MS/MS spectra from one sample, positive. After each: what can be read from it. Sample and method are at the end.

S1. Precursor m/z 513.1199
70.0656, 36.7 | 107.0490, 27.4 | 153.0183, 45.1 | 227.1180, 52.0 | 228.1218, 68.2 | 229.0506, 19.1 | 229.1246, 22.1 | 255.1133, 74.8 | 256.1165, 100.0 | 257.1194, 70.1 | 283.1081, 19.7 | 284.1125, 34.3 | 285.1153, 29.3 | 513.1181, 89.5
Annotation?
Fragments with one fitting formula: 107.0490 C7H7O+, 70.0656 C4H8N+. Often a marker: 70.0656 (proline immonium); isomers are possible. RT = 453 s

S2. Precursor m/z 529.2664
70.0656, 16.2 C4H8N+ | 130.0652, 8.9 C9H8N+ | 227.1183, 62.8 C14H15N2O+ | 229.1550, 13.9 C11H21N2O3+ | 255.1132, 100.0 C15H15N2O2+ | 283.1081, 37.9 C16H15N2O3+ | 380.1607, 6.4 C21H22N3O4+
Which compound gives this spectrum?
Likely formula C27H36N4O7 ([M+H]+, ion C27H37N4O7+). This ion alone may not settle the call. Confidence 0.80. RT = 454 s

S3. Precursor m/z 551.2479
91.8867, 7.6 | 138.0527, 23.8 C5H9NNaO2+ | 154.0840, 8.8 C6H13NNaO2+ | 251.1371, 55.1 C11H20N2NaO3+ | 279.1101, 6.9 | 295.1069, 10.6 | 305.0905, 46.1 C16H14N2NaO3+ | 323.1014, 39.1 C16H16N2NaO4+ | 341.1121, 14.5 C16H18N2NaO5+ | 364.1985, 8.3 C17H29N2NaO5+• | 420.1533, 43.3 C21H23N3NaO5+ | 438.1642, 64.2 C21H25N3NaO6+ | 533.2374, 35.3 C27H34N4NaO6+ (loss of H2O) | 551.2481, 100.0 precursor
What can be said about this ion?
Likely formula C27H36N4O7 ([M+Na]+, ion C27H36N4NaO7+). Confidence 0.85. RT = 454 s

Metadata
Source: Roseburia hominis
Instrument: Q Exactive
Extract: methanol-water (4:1)
Medium: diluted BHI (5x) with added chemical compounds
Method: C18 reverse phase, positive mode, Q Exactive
Time: 120 h
Setting: anaerobic culture
Study: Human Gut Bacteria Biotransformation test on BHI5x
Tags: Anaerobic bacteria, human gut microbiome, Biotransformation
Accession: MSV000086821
